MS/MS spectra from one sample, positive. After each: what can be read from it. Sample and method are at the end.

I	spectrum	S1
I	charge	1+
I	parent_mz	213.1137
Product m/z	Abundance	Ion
55.0547	4	C4H7+
58.0656	4	C3H8N+
60.0448	4
70.0656	5	C4H8N+
72.0810	12
88.0758	10
91.0289	5	C5H3N2+
95.0853	4
100.1121	39
111.0554	4
122.0716	6	C6H8N3+ (loss of C6H5N)
126.1026	4
126.1278	4
132.0558	15	C7H6N3+ (loss of C5H7N)
133.0637	5	C7H7N3+•
136.0872	5	C7H10N3+ (loss of C5H3N)
137.0965	14
143.1545	4
169.1698	8
173.0827	28	C9H9N4+ (loss of C3H4)
174.0905	24	C9H10N4+•
213.1137	100	C12H13N4+ (precursor)
END
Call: Ion formula probably C12H13N4+. Another ion of the same compound would help confirm this. Confidence 0.61. Retention 7.3 min.

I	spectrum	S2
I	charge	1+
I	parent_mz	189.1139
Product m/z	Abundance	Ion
66.0342	18	C4H4N+
67.0294	36	C3H3N2+
80.0496	16	C5H6N+
91.8890	7
106.9046	22
107.0605	61	C6H7N2+ (loss of C4H6N2)
108.0556	13	C5H6N3+ (loss of C5H7N)
108.9043	14
110.0715	7	C5H8N3+ (loss of C5H5N)
121.9729	9
122.0714	8	C6H8N3+ (loss of C4H5N)
124.0872	13	C6H10N3+ (loss of C4H3N)
132.9875	9
147.0666	12	C7H7N4+ (loss of C3H6)
147.0794	7
147.9315	15
148.0748	13	C7H8N4+•
148.0872	100	C8H10N3+ (loss of C2H3N)
149.0824	86	C7H9N4+ (loss of C3H4)
149.9310	14
173.0825	10	C9H9N4+ (loss of CH4)
189.1138	72	C10H13N4+ (precursor)
END
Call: Ion formula probably C10H13N4+. Confidence 0.69. Retention 7.3 min.

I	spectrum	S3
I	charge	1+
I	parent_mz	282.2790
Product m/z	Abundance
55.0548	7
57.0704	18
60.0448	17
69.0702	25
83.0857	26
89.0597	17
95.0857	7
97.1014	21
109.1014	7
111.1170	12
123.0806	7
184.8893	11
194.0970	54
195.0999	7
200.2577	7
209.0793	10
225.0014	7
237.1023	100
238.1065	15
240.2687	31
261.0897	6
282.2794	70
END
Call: Ion formula probably C18H36NO+. Retention 7.3 min.

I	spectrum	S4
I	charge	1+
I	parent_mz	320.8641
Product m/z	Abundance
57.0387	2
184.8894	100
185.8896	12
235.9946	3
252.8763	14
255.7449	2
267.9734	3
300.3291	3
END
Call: Reads as inorganic or metal-containing ion. Confidence 0.80. Retention 7.4 min.

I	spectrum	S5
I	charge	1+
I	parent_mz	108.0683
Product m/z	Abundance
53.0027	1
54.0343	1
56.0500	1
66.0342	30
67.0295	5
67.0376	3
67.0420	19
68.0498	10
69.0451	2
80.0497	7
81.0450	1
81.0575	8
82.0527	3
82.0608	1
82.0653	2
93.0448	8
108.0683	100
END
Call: Neutral losses: HCN to 81.0575. Low-mass fragments fit 93.0448 C5H5N2+, 80.0497 C5H6N+, 69.0451 C3H5N2+, 68.0498 C4H6N+, 67.0295 C3H3N2+, 66.0342 C4H4N+. Retention 7.4 min.

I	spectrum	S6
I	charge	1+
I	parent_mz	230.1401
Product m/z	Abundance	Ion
81.0449	4	C4H5N2+
91.8883	3
97.0761	3	C5H9N2+
107.0604	3	C6H7N2+
110.0716	5	C5H8N3+
117.0008	3
120.0558	3	C6H6N3+
147.0669	9	C7H7N4+ (loss of C5H9N)
148.0870	12	C8H10N3+ (loss of C4H6N2)
151.0983	3	C7H11N4+ (loss of C5H5N)
162.9980	4
172.0872	7	C10H10N3+ (loss of C2H6N2)
177.1279	3
184.8896	8
185.8069	3
187.0982	3	C10H11N4+ (loss of C2H5N)
188.0939	6	C9H10N5+ (loss of C3H6)
188.1058	10	C10H12N4+•
189.1137	5	C10H13N4+ (loss of C2H3N)
190.1094	4	C9H12N5+ (loss of C3H4)
195.1382	4
230.1402	100	C12H16N5+ (precursor)
END
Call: Ion formula probably C12H16N5+. This scan alone may not settle the call. Confidence 0.79. Retention 7.4 min.

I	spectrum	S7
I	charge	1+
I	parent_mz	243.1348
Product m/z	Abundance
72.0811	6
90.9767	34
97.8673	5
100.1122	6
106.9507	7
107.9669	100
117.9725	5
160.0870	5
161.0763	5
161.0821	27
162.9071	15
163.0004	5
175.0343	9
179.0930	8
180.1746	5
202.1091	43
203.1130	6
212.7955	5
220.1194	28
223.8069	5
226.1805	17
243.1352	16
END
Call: Ion formula probably C12H15N6+. Another ion of the same compound would help confirm this. Some main peaks are unassigned, so the spectrum may be mixed. Retention 7.4 min.

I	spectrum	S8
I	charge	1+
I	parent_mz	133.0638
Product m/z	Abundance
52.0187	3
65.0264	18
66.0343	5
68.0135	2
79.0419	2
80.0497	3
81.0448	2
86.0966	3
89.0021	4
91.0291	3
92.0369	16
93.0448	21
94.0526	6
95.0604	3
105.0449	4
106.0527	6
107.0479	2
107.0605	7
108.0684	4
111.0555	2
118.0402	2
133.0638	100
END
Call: Neutral losses: HCN to 106.0527. Low-mass fragments fit 118.0402 C6H4N3+, 105.0449 C6H5N2+, 93.0448 C5H5N2+, 91.0291 C5H3N2+, 86.0966 C5H12N+, 66.0343 C4H4N+. Retention 7.4 min.

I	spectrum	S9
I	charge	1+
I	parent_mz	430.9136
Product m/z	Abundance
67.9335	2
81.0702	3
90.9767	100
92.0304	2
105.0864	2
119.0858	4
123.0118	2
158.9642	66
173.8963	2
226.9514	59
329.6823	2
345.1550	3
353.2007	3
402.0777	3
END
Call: Reads as salt cluster ion (C6H6O12Na7+). Confidence 0.84. Retention 7.4 min.

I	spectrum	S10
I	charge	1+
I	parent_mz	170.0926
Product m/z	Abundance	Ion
56.0499	7	C3H6N+
58.0657	7	C3H8N+
59.0608	31	C2H7N2+
70.0654	10	C4H8N+
72.0447	7	C3H6NO+ (loss of C4H6N2O)
72.0811	10	C4H10N+ (loss of C3H2N2O2)
83.0605	22	C4H7N2+ (loss of C3H5NO2)
84.0809	6	C5H10N+ (loss of C2H2N2O2)
85.0761	9	C4H9N2+ (loss of C3H3NO2)
89.0711	8	C3H9N2O+ (loss of C4H3NO)
97.0761	9	C5H9N2+ (loss of C2H3NO2)
98.0713	8	C4H8N3+ (loss of C3H4O2)
100.1121	100
109.0650	8
110.0715	11	C5H8N3+ (loss of C2H4O2)
111.0806	8
111.0918	38	C6H11N2+ (loss of CHNO2)
113.1074	12
124.0873	36	C6H10N3+ (loss of CH2O2)
126.1029	9	C6H12N3+ (loss of CO2)
128.1436	6
154.1341	8
END
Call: Ion C7H12N3O2+, likely [M+H]+ of C7H11N3O2; structure open. Confidence 0.78. Retention 7.4 min.
Structure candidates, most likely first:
- 1-Methyl-L-histidine, Cn1cnc(CC(N)C(=O)O)c1 as [M+H]+ (6%)
- 3-methylhistidine, C[n+]1c[nH]cc1CC(N)C(=O)O as [M+H]+ (6%)
- 2-(1H-imidazol-5-ylmethylamino)propanoic acid, CC(NCc1cnc[nH]1)C(=O)O as [M+H]+ (4%)
- none of these (84%)

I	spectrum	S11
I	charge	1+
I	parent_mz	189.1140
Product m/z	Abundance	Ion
66.0342	14	C4H4N+
67.0294	58	C3H3N2+
80.0496	14	C5H6N+
81.0449	4	C4H5N2+
85.0398	5
106.0527	7
106.9047	6
107.0605	66	C6H7N2+ (loss of C4H6N2)
108.0556	11	C5H6N3+ (loss of C5H7N)
108.0639	6
108.9044	4
122.0714	5	C6H8N3+ (loss of C4H5N)
124.0872	10	C6H10N3+ (loss of C4H3N)
141.0537	4
147.0669	8	C7H7N4+ (loss of C3H6)
147.0795	6
148.0872	83	C8H10N3+ (loss of C2H3N)
149.0235	5
149.0824	100	C7H9N4+ (loss of C3H4)
163.0979	5	C8H11N4+ (loss of C2H2)
173.0824	7	C9H9N4+ (loss of CH4)
189.1140	33	C10H13N4+ (precursor)
END
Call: Ion formula probably C10H13N4+. Confidence 0.69. Retention 7.5 min.

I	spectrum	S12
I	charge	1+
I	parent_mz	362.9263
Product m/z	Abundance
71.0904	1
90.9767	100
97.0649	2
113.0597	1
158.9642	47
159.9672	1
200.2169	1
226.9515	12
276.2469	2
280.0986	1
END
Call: Reads as salt cluster ion (C5H5O10Na6+). Confidence 0.94. Retention 7.5 min.

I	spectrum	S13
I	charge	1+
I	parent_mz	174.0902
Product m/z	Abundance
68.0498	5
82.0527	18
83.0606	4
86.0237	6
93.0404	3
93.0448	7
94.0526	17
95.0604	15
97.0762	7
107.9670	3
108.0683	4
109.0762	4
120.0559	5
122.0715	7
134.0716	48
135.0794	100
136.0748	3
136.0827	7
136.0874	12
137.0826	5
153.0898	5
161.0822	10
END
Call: Low-mass fragments fit 161.0822 C8H9N4+, 134.0716 C7H8N3+, 97.0762 C5H9N2+, 68.0498 C4H6N+. Retention 7.5 min.

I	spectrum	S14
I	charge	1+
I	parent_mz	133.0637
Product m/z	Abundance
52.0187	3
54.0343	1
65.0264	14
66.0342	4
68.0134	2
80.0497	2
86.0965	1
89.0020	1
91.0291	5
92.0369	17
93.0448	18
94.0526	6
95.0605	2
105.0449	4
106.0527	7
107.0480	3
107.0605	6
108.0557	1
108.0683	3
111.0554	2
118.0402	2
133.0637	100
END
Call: Neutral losses: HCN to 106.0527. Low-mass fragments fit 118.0402 C6H4N3+, 105.0449 C6H5N2+, 93.0448 C5H5N2+, 91.0291 C5H3N2+, 86.0965 C5H12N+, 66.0342 C4H4N+. Retention 7.6 min.

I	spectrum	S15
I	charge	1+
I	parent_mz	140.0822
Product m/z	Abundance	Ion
56.0500	6	C3H6N+ (loss of C3H4N2O)
57.0452	5	C2H5N2+ (loss of C4H5NO)
58.0292	9	C2H4NO+ (loss of C4H6N2)
58.0656	5	C3H8N+ (loss of C3H2N2O)
59.0608	5	C2H7N2+ (loss of C4H3NO)
70.0654	5	C4H8N+ (loss of C2H2N2O)
71.0607	8	C3H7N2+ (loss of C3H3NO)
81.0449	6	C4H5N2+ (loss of C2H5NO)
82.0653	4	C5H8N+ (loss of CH2N2O)
95.0604	22	C5H7N2+ (loss of CH3NO)
97.0761	11	C5H9N2+ (loss of HNCO)
98.0714	100	C4H8N3+ (loss of C2H2O)
99.0554	13	C4H7N2O+ (loss of C2H3N)
99.0747	4
99.0918	8
100.0505	9	C3H6N3O+ (loss of C3H4)
111.0919	3
116.9720	5
122.0715	47	C6H8N3+ (loss of H2O)
123.0749	4
123.0919	7
140.0822	32	C6H10N3O+ (precursor)
END
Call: Ion C6H10N3O+, likely [M+H]+ of C6H9N3O; structure open. Confidence 0.85. Retention 7.6 min.
